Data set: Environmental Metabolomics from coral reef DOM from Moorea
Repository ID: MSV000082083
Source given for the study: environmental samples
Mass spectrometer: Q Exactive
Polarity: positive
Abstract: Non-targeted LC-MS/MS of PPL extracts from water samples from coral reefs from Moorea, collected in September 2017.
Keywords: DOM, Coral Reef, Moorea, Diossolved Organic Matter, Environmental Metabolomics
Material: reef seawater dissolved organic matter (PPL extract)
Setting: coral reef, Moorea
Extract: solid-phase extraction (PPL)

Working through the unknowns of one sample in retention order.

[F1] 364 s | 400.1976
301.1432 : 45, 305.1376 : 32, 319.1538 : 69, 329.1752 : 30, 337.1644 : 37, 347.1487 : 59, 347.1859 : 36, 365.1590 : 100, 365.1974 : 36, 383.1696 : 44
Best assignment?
No confident match or formula.

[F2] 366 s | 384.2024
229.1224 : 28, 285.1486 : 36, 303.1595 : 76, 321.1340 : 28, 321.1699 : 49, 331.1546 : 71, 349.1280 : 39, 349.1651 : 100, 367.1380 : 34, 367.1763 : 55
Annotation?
Unassigned.

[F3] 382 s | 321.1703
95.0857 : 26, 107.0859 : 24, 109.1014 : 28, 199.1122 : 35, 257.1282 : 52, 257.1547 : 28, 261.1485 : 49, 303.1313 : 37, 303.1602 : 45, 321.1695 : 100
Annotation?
Small ions: 109.1014 C8H13+, 107.0859 C8H11+, 95.0857 C7H11+.

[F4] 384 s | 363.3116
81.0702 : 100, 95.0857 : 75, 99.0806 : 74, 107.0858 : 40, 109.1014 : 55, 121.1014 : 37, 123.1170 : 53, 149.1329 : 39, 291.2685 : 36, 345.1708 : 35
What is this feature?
Small ions: 123.1170 C9H15+, 109.1014 C8H13+, 99.0806 C6H11O+, 95.0857 C7H11+, 81.0702 C6H9+.

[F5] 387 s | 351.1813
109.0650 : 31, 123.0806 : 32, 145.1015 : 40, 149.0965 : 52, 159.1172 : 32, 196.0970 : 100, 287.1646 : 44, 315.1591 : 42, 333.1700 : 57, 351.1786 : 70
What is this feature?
Small ions: 159.1172 C12H15+, 149.0965 C10H13O+, 145.1015 C11H13+, 123.0806 C8H11O+, 109.0650 C7H9O+.

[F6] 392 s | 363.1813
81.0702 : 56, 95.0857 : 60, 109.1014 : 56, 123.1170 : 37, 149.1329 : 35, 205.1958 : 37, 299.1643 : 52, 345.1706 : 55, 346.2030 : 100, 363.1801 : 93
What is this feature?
Small ions: 149.1329 C11H17+, 123.1170 C9H15+, 109.1014 C8H13+, 95.0857 C7H11+, 81.0702 C6H9+.

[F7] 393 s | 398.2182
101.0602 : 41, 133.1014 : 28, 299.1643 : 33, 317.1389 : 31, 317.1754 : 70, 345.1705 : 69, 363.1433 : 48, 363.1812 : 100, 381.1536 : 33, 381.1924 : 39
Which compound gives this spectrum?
Small ions: 133.1014 C10H13+, 101.0602 C5H9O2+.

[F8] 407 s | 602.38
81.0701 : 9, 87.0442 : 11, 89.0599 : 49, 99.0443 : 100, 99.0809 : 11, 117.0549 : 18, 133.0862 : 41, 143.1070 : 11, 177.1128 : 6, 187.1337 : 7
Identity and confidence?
Small ions: 133.0862 C6H13O3+, 117.0549 C5H9O3+, 99.0443 C5H7O2+, 89.0599 C4H9O2+, 87.0442 C4H7O2+. Possible markers: 133.0862 (polyethylene glycol unit), 89.0599 (polyethylene glycol unit).

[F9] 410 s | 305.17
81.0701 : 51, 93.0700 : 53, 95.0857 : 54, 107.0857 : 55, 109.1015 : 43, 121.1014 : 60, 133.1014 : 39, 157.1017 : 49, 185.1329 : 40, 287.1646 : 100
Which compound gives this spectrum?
Small ions: 121.1014 C9H13+, 107.0857 C8H11+, 95.0857 C7H11+, 93.0700 C7H9+, 81.0701 C6H9+.

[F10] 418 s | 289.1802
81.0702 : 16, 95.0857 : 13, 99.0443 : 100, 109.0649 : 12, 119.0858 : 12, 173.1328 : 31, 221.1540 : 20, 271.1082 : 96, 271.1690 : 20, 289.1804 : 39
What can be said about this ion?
Small ions: 173.1328 C13H17+, 119.0858 C9H11+, 99.0443 C5H7O2+, 95.0857 C7H11+, 81.0702 C6H9+.

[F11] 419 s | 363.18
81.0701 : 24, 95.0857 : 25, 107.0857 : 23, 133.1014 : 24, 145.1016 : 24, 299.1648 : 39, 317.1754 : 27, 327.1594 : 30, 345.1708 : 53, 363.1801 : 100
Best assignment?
Small ions: 145.1016 C11H13+, 133.1014 C10H13+, 107.0857 C8H11+, 95.0857 C7H11+, 81.0701 C6H9+.

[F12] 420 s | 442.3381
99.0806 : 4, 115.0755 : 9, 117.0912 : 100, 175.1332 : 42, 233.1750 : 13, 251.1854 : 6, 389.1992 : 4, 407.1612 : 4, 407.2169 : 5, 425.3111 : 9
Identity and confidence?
Small ions: 117.0912 C6H13O2+, 115.0755 C6H11O2+.

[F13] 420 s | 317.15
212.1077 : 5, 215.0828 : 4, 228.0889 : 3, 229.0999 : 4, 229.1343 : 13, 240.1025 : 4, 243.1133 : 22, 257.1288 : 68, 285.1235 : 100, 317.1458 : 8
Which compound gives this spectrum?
No annotation.

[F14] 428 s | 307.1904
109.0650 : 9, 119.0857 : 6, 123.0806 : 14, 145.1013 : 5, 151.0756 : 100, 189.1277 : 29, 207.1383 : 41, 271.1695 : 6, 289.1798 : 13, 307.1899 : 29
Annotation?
Small ions: 151.0756 C9H11O2+, 145.1013 C11H13+, 123.0806 C8H11O+, 119.0857 C9H11+, 109.0650 C7H9O+.

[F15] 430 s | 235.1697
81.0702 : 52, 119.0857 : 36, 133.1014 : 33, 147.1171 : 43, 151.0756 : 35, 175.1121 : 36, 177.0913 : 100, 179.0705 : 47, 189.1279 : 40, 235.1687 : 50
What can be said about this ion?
Small ions: 151.0756 C9H11O2+, 147.1171 C11H15+, 133.1014 C10H13+, 119.0857 C9H11+, 81.0702 C6H9+.
